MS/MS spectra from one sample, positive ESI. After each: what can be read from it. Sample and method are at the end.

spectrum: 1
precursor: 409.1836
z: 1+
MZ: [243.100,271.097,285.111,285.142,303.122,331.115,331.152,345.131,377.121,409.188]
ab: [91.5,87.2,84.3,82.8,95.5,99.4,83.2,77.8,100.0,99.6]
C21H29O8+; most likely C21H28O8 as [M+H]+. No structure assigned. This scan alone may not settle the call. Estimated probability 0.89. Retention time: 406 s.
Peak formulas, by exact mass: 243.100 C15H15O3+ (C6H14O5 lost); 303.122 C17H19O5+ (C4H10O3 lost); 331.115 C18H19O6+ (C3H10O2 lost); 331.152 C19H23O5+ (C2H6O3 lost); 345.131 C19H21O6+ (C2H8O2 lost); 409.188 C21H29O8+ precursor

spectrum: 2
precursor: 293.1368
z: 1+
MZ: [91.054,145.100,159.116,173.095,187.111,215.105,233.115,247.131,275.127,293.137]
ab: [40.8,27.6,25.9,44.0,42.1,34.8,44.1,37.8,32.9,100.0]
The ion is C16H21O5+. Estimated probability 1.00. Retention time: 407 s.
Peak formulas, by exact mass: 91.054 C7H7+; 145.100 C11H13+ (C5H8O5 lost); 159.116 C12H15+ (C4H6O5 lost); 173.095 C12H13O+ (C4H8O4 lost); 187.111 C13H15O+ (C3H6O4 lost); 215.105 C14H15O2+ (C2H6O3 lost); 247.131 C15H19O3+ (CH2O2 lost); 275.127 C16H19O4+ (H2O lost); 293.137 C16H21O5+ precursor

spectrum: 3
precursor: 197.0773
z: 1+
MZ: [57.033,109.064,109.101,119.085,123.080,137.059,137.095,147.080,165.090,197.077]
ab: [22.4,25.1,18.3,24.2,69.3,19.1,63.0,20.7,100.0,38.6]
Best ion formula, uncertain: C8H14NaO4+. This scan alone may not settle the call. Retention time: 407 s.

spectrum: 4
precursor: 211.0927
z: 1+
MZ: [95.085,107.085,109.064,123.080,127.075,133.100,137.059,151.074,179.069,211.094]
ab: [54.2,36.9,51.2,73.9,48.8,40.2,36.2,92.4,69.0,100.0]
Best ion formula, uncertain: C9H16NaO4+. This scan alone may not settle the call. Estimated probability 0.83. Retention time: 408 s.
Peak formulas, by exact mass: 95.085 C7H11+ (C2H5NaO4 lost); 107.085 C8H11+ (CH5NaO4 lost); 109.064 C7H9O+ (C2H7NaO3 lost); 123.080 C8H11O+ (CH5NaO3 lost); 127.075 C7H11O2+ (C2H5NaO2 lost); 137.059 C8H9O2+ (CH7NaO2 lost); 151.074 C9H11O2+ (H5NaO2 lost); 211.094 C9H16NaO4+ precursor

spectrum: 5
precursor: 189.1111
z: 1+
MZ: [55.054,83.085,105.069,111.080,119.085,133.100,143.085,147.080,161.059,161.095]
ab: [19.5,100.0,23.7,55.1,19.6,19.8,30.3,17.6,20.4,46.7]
[M+H]+ of C9H16O4; a weak lead is Azelaic acid, O=C(O)CCCCCCCC(=O)O or something close to it. Estimated probability 0.53. Retention time: 408 s.
Chance of each structure for C9H16O4 [M+H]+: Suberic acid monomethyl ester, COC(=O)CCCCCCC(=O)O: 0.08; Azelaic acid, O=C(O)CCCCCCCC(=O)O: 0.04; other: 0.88
Peak formulas, by exact mass: 55.054 C4H7+ (C5H10O4 lost); 83.085 C6H11+ (C3H6O4 lost); 105.069 C8H9+ (CH8O4 lost); 111.080 C7H11O+ (C2H6O3 lost)

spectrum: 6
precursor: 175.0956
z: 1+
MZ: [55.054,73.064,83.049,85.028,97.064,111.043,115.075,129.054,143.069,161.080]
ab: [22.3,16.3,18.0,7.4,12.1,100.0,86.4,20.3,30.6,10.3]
[M+H]+ of C8H14O4; a weak lead is Dimethyl adipate, COC(=O)CCCCC(=O)OC or something close to it. Estimated probability 0.52. Retention time: 409 s.
Chance of each structure for C8H14O4 [M+H]+: Dimethyl adipate, COC(=O)CCCCC(=O)OC: 0.44; other: 0.56
Peak formulas, by exact mass: 55.054 C4H7+ (C4H8O4 lost); 73.064 C4H9O+ (C4H6O3 lost); 83.049 C5H7O+ (C3H8O3 lost); 85.028 C4H5O2+ (C4H10O2 lost); 97.064 C6H9O+ (C2H6O3 lost); 111.043 C6H7O2+ (C2H8O2 lost); 115.075 C6H11O2+ (C2H4O2 lost); 129.054 C6H9O3+ (C2H6O lost); 143.069 C7H11O3+ (CH4O lost); 161.080 C7H13O4+ (CH2 lost)

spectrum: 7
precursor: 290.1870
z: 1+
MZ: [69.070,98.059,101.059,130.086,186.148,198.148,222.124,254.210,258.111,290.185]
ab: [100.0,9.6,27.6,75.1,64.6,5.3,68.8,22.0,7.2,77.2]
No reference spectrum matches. Candidate ion formulas, none certain: C14H29NO3P+ 0.31. Losses from the precursor: HCl to 254.210, C5H8 to 222.124. By mass alone: 69.070 C5H9+. Retention time: 416 s.

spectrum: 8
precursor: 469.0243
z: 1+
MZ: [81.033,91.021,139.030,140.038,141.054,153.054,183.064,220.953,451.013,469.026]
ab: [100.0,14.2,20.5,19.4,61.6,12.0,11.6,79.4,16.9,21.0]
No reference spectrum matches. Formula: undetermined. Losses from the precursor: H2O to 451.013. Retention time: 418 s.

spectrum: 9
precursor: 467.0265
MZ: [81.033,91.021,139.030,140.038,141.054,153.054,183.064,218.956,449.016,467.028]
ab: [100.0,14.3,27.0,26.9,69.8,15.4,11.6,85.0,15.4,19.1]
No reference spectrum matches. Formula: undetermined. Losses from the precursor: H2O to 449.016. Retention time: 418 s.

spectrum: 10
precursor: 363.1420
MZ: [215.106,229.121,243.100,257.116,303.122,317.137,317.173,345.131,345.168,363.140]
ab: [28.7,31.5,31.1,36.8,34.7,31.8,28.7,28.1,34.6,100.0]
C19H23O7+; most likely C19H22O7 as [M+H]+. No structure assigned. This scan alone may not settle the call. Estimated probability 0.79. Retention time: 418 s.
Peak formulas, by exact mass: 215.106 C14H15O2+ (C5H8O5 lost); 229.121 C15H17O2+ (C4H6O5 lost); 243.100 C15H15O3+ (C4H8O4 lost); 257.116 C16H17O3+ (C3H6O4 lost); 303.122 C17H19O5+ (C2H4O2 lost); 317.137 C18H21O5+ (CH2O2 lost); 345.131 C19H21O6+ (H2O lost); 363.140 C19H23O7+ precursor

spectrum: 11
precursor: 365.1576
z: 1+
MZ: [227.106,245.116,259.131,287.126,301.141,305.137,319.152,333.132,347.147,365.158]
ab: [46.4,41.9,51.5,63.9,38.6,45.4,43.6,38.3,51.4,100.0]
C19H25O7+; most likely C19H24O7 as [M+H]+. No structure assigned. Estimated probability 0.87. Retention time: 419 s.
Peak formulas, by exact mass: 227.106 C15H15O2+ (C4H10O5 lost); 245.116 C15H17O3+ (C4H8O4 lost); 259.131 C16H19O3+ (C3H6O4 lost); 287.126 C17H19O4+ (C2H6O3 lost); 301.141 C18H21O4+ (CH2O2 + H2O lost); 305.137 C17H21O5+ (C2H4O2 lost); 319.152 C18H23O5+ (CH2O2 lost); 333.132 C18H21O6+ (CH4O lost); 347.147 C19H23O6+ (H2O lost); 365.158 C19H25O7+ precursor

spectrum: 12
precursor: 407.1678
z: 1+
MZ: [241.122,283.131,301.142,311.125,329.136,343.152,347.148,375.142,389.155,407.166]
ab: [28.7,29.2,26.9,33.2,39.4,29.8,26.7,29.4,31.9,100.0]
C21H27O8+; most likely C21H26O8 as [M+H]+. No structure assigned. Estimated probability 0.83. Retention time: 419 s.
Peak formulas, by exact mass: 241.122 C16H17O2+ (C5H10O6 lost); 283.131 C18H19O3+ (C3H8O5 lost); 301.142 C18H21O4+ (C3H6O4 lost); 311.125 C19H19O4+ (C2H8O4 lost); 329.136 C19H21O5+ (C2H6O3 lost); 343.152 C20H23O5+ (CH2O2 + H2O lost); 347.148 C19H23O6+ (C2H4O2 lost); 375.142 C20H23O7+ (CH4O lost); 407.166 C21H27O8+ precursor

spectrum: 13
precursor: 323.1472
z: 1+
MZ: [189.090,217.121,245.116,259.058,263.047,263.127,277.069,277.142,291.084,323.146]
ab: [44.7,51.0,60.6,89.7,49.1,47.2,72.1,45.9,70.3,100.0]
C17H23O6+; most likely C17H22O6 as [M+H]+. No structure assigned. Estimated probability 0.86. Retention time: 423 s.
Peak formulas, by exact mass: 189.090 C12H13O2+ (C5H10O4 lost); 217.121 C14H17O2+ (C3H6O4 lost); 245.116 C15H17O3+ (C2H6O3 lost); 263.127 C15H19O4+ (C2H4O2 lost); 277.142 C16H21O4+ (CH2O2 lost); 323.146 C17H23O6+ precursor

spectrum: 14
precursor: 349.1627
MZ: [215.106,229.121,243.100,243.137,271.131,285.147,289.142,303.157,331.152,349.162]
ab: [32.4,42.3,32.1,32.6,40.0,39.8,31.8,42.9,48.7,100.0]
C19H25O6+; most likely C19H24O6 as [M+H]+. No structure assigned. Estimated probability 0.71. Retention time: 426 s.
Peak formulas, by exact mass: 215.106 C14H15O2+ (C5H10O4 lost); 229.121 C15H17O2+ (C4H8O4 lost); 243.100 C15H15O3+ (C4H10O3 lost); 243.137 C16H19O2+ (C3H6O4 lost); 271.131 C17H19O3+ (C2H6O3 lost); 285.147 C18H21O3+ (CH2O2 + H2O lost); 289.142 C17H21O4+ (C2H4O2 lost); 303.157 C18H23O4+ (CH2O2 lost); 331.152 C19H23O5+ (H2O lost); 349.162 C19H25O6+ precursor

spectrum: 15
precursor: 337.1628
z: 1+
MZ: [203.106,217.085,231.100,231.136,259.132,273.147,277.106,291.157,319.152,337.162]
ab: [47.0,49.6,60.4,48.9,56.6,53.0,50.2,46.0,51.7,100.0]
C18H25O6+; most likely C18H24O6 as [M+H]+. No structure assigned. Estimated probability 0.87. Retention time: 426 s.
Peak formulas, by exact mass: 203.106 C13H15O2+ (C5H10O4 lost); 217.085 C13H13O3+ (C5H12O3 lost); 231.100 C14H15O3+ (C4H10O3 lost); 231.136 C15H19O2+ (C3H6O4 lost); 259.132 C16H19O3+ (C2H6O3 lost); 273.147 C17H21O3+ (CH2O2 + H2O lost); 277.106 C15H17O5+ (C3H8O lost); 291.157 C17H23O4+ (CH2O2 lost); 319.152 C18H23O5+ (H2O lost); 337.162 C18H25O6+ precursor

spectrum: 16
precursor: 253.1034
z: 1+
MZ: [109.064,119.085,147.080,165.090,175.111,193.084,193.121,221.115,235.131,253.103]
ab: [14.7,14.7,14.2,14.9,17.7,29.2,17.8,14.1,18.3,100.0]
C11H18NaO5+; most likely C11H18O5 as [M+Na]+. No structure assigned. Estimated probability 0.84. Retention time: 428 s.
Peak formulas, by exact mass: 109.064 C7H9O+ (C4H9NaO4 lost); 119.085 C9H11+ (C2H7NaO5 lost); 147.080 C10H11O+ (CH7NaO4 lost); 165.090 C10H13O2+ (CH5NaO3 lost); 193.084 C9H14NaO3+ (C2H4O2 lost); 253.103 C11H18NaO5+ precursor

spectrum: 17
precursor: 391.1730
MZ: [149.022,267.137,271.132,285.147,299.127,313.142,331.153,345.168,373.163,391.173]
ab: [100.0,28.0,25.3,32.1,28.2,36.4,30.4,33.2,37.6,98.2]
C21H27O7+; most likely C21H26O7 as [M+H]+. No structure assigned. Estimated probability 0.75. Retention time: 430 s.
Peak formulas, by exact mass: 149.022 C8H5O3+; 267.137 C18H19O2+ (C3H8O5 lost); 271.132 C17H19O3+ (C4H8O4 lost); 285.147 C18H21O3+ (C3H6O4 lost); 299.127 C18H19O4+ (C3H8O3 lost); 313.142 C19H21O4+ (C2H6O3 lost); 331.153 C19H23O5+ (C2H4O2 lost); 345.168 C20H25O5+ (CH2O2 lost); 373.163 C21H25O6+ (H2O lost); 391.173 C21H27O7+ precursor

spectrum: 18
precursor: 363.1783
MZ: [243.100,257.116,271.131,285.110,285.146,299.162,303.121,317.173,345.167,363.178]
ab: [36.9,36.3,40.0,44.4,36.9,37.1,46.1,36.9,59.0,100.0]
C20H27O6+; most likely C20H26O6 as [M+H]+. No structure assigned. Estimated probability 0.84. Retention time: 435 s.
Peak formulas, by exact mass: 243.100 C15H15O3+ (C5H12O3 lost); 257.116 C16H17O3+ (C4H10O3 lost); 271.131 C17H19O3+ (C3H8O3 lost); 285.110 C17H17O4+ (C3H10O2 lost); 285.146 C18H21O3+ (C2H6O3 lost); 299.162 C19H23O3+ (CH2O2 + H2O lost); 303.121 C17H19O5+ (C3H8O lost); 317.173 C19H25O4+ (CH2O2 lost); 345.167 C20H25O5+ (H2O lost); 363.178 C20H27O6+ precursor

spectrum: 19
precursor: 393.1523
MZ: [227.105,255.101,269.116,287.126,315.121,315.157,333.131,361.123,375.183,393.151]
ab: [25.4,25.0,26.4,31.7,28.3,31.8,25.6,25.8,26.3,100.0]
Probably not a sample metabolite as such: calcium adduct ion, CaC15H31NO6S+. Estimated probability 0.69. Retention time: 435 s.

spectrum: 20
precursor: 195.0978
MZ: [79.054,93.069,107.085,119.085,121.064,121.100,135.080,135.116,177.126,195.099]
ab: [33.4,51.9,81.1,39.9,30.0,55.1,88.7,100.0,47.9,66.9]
Best ion formula, uncertain: C9H16NaO3+. This spectrum alone may not be enough to confirm it. Estimated probability 0.73. Retention time: 440 s.
Peak formulas, by exact mass: 79.054 C6H7+ (C3H9NaO3 lost); 93.069 C7H9+ (C2H7NaO3 lost); 107.085 C8H11+ (CH5NaO3 lost); 119.085 C9H11+ (H5NaO3 lost); 121.064 C8H9O+ (CH7NaO2 lost); 121.100 C9H13+ (H3NaO3 lost); 135.080 C9H11O+ (H5NaO2 lost); 195.099 C9H16NaO3+ precursor

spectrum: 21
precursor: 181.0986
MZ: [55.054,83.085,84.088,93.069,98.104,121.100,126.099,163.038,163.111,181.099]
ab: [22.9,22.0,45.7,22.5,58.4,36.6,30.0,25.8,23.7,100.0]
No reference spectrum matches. Formula: undetermined. By mass alone: 93.069 C7H9+, 55.054 C4H7+. Retention time: 440 s.

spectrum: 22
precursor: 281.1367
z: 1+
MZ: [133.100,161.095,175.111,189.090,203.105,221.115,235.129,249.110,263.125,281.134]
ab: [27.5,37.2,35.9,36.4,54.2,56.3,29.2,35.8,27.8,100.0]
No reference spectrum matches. Formula: undetermined. Losses from the precursor: H2O to 263.125, CH4O to 249.110, C2H4O2 to 221.115. By mass alone: 133.100 C10H13+. Retention time: 441 s.

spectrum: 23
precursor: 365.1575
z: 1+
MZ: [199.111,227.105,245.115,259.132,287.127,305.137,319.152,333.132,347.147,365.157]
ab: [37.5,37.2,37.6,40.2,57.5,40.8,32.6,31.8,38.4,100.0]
C19H25O7+; most likely C19H24O7 as [M+H]+. No structure assigned. Estimated probability 0.88. Retention time: 442 s.
Peak formulas, by exact mass: 199.111 C14H15O+ (C5H10O6 lost); 227.105 C15H15O2+ (C4H10O5 lost); 259.132 C16H19O3+ (C3H6O4 lost); 287.127 C17H19O4+ (C2H6O3 lost); 305.137 C17H21O5+ (C2H4O2 lost); 319.152 C18H23O5+ (CH2O2 lost); 333.132 C18H21O6+ (CH4O lost); 347.147 C19H23O6+ (H2O lost); 365.157 C19H25O7+ precursor

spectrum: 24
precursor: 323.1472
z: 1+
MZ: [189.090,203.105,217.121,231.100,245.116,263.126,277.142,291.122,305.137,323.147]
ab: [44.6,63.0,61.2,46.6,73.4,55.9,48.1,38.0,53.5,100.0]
C17H23O6+; most likely C17H22O6 as [M+H]+. No structure assigned. Estimated probability 0.88. Retention time: 443 s.
Peak formulas, by exact mass: 189.090 C12H13O2+ (C5H10O4 lost); 203.105 C13H15O2+ (C4H8O4 lost); 217.121 C14H17O2+ (C3H6O4 lost); 231.100 C14H15O3+ (C3H8O3 lost); 245.116 C15H17O3+ (C2H6O3 lost); 263.126 C15H19O4+ (C2H4O2 lost); 277.142 C16H21O4+ (CH2O2 lost); 291.122 C16H19O5+ (CH4O lost); 305.137 C17H21O5+ (H2O lost); 323.147 C17H23O6+ precursor

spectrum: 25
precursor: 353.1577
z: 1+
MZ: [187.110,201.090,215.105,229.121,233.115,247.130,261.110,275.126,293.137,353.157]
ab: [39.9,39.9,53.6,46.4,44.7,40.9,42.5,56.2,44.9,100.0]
C18H25O7+; most likely C18H24O7 as [M+H]+. No structure assigned. Estimated probability 0.87. Retention time: 444 s.
Peak formulas, by exact mass: 187.110 C13H15O+ (C5H10O6 lost); 201.090 C13H13O2+ (C5H12O5 lost); 215.105 C14H15O2+ (C4H10O5 lost); 229.121 C15H17O2+ (C3H8O5 lost); 233.115 C14H17O3+ (C4H8O4 lost); 261.110 C15H17O4+ (C3H8O3 lost); 275.126 C16H19O4+ (C2H6O3 lost); 293.137 C16H21O5+ (C2H4O2 lost); 353.157 C18H25O7+ precursor

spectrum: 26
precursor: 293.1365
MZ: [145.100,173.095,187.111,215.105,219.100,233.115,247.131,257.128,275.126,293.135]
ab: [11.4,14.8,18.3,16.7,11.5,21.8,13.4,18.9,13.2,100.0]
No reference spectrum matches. Formula: undetermined. Losses from the precursor: H2O to 275.126, CH2O2 to 247.131, C2H4O2 to 233.115. By mass alone: 145.100 C11H13+. Retention time: 445 s.

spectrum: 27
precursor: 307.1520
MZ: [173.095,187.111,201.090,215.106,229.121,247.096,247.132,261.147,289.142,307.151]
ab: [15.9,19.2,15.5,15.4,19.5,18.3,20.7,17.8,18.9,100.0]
Best ion formula, uncertain: C17H23O5+. Estimated probability 0.78. Retention time: 446 s.
Peak formulas, by exact mass: 173.095 C12H13O+ (C5H10O4 lost); 187.111 C13H15O+ (C4H8O4 lost); 201.090 C13H13O2+ (C4H10O3 lost); 215.106 C14H15O2+ (C3H8O3 lost); 229.121 C15H17O2+ (C2H6O3 lost); 247.096 C14H15O4+ (C3H8O lost); 247.132 C15H19O3+ (C2H4O2 lost); 261.147 C16H21O3+ (CH2O2 lost); 289.142 C17H21O4+ (H2O lost); 307.151 C17H23O5+ precursor

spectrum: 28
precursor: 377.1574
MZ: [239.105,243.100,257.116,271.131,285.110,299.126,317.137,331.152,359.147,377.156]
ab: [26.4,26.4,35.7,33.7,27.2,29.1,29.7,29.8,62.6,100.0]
C20H25O7+; most likely C20H24O7 as [M+H]+. No structure assigned. Estimated probability 0.73. Retention time: 447 s.
Peak formulas, by exact mass: 239.105 C16H15O2+ (C4H10O5 lost); 243.100 C15H15O3+ (C5H10O4 lost); 257.116 C16H17O3+ (C4H8O4 lost); 271.131 C17H19O3+ (C3H6O4 lost); 285.110 C17H17O4+ (C3H8O3 lost); 299.126 C18H19O4+ (C2H6O3 lost); 317.137 C18H21O5+ (C2H4O2 lost); 331.152 C19H23O5+ (CH2O2 lost); 359.147 C20H23O6+ (H2O lost); 377.156 C20H25O7+ precursor

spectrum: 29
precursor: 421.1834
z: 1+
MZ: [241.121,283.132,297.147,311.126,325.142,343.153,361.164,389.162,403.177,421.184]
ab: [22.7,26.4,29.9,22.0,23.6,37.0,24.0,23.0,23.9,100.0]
C22H29O8+; most likely C22H28O8 as [M+H]+. No structure assigned. Estimated probability 0.86. Retention time: 448 s.
Peak formulas, by exact mass: 241.121 C16H17O2+ (C6H12O6 lost); 283.132 C18H19O3+ (C4H10O5 lost); 297.147 C19H21O3+ (C3H8O5 lost); 311.126 C19H19O4+ (C3H10O4 lost); 325.142 C20H21O4+ (C2H8O4 lost); 343.153 C20H23O5+ (C2H6O3 lost); 361.164 C20H25O6+ (C2H4O2 lost); 403.177 C22H27O7+ (H2O lost); 421.184 C22H29O8+ precursor

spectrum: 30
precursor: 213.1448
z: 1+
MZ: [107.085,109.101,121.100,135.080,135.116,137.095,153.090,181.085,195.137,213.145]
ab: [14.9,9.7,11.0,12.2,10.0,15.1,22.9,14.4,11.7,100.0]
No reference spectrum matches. Formula: undetermined. Retention time: 449 s.

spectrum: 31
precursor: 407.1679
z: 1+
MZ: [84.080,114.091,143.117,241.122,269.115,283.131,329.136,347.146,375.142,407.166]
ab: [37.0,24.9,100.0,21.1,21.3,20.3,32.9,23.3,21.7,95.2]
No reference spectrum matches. Formula: undetermined. Losses from the precursor: CH4O to 375.142, C2H4O2 to 347.146. By mass alone: 84.080 C5H10N+. Often a marker: 84.080 (lysine or pipecolate immonium); isomers are possible. Retention time: 449 s.

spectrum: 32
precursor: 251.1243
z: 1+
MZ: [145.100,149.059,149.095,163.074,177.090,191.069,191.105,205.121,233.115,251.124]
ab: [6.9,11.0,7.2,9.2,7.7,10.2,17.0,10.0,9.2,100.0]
C12H20NaO4+; most likely C12H20O4 as [M+Na]+. No structure assigned. Estimated probability 0.87. Retention time: 451 s.
Peak formulas, by exact mass: 145.100 C11H13+ (CH7NaO4 lost); 149.059 C9H9O2+ (C3H11NaO2 lost); 149.095 C10H13O+ (C2H7NaO3 lost); 163.074 C10H11O2+ (C2H9NaO2 lost); 177.090 C11H13O2+ (CH7NaO2 lost); 191.105 C12H15O2+ (H5NaO2 lost); 233.115 C12H18NaO3+ (H2O lost); 251.124 C12H20NaO4+ precursor

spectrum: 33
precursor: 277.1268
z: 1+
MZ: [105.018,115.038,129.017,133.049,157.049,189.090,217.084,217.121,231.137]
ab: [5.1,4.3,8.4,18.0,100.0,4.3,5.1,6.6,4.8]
[M+H]+ of C12H20O7; probably Triethyl citrate, CCOC(=O)CC(O)(CC(=O)OCC)C(=O)OCC or a near isomer. Estimated probability 0.75. Retention time: 452 s.
Chance of each structure for C12H20O7 [M+H]+: Triethyl citrate, CCOC(=O)CC(O)(CC(=O)OCC)C(=O)OCC: 0.29; diethyl 3-hydroxy-3-(2-methoxyacetyl)pentanedioate, CCOC(=O)CC(O)(CC(=O)OCC)C(=O)COC: 0.03; other: 0.68
Peak formulas, by exact mass: 105.018 C3H5O4+ (C9H16O3 lost); 115.038 C5H7O3+ (C7H14O4 lost); 129.017 C5H5O4+ (C7H16O3 lost); 133.049 C5H9O4+ (C7H12O3 lost); 157.049 C7H9O4+ (C5H12O3 lost)

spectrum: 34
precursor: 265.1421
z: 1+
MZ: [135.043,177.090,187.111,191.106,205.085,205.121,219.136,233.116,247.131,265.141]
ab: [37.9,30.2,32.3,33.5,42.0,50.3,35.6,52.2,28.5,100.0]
Best ion formula, uncertain: C15H21O4+. This scan alone may not settle the call. Estimated probability 0.90. Retention time: 453 s.
Peak formulas, by exact mass: 135.043 C8H7O2+ (C7H14O2 lost); 177.090 C11H13O2+ (C4H8O2 lost); 187.111 C13H15O+ (C2H6O3 lost); 191.106 C12H15O2+ (C3H6O2 lost); 205.085 C12H13O3+ (C3H8O lost); 205.121 C13H17O2+ (C2H4O2 lost); 219.136 C14H19O2+ (CH2O2 lost); 233.116 C14H17O3+ (CH4O lost); 247.131 C15H19O3+ (H2O lost); 265.141 C15H21O4+ precursor

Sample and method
Source given for the study: environmental samples
Material: algae extract 5% in marine DOM
Method: laboratory 16
Extract: PPL solid-phase extraction
Title: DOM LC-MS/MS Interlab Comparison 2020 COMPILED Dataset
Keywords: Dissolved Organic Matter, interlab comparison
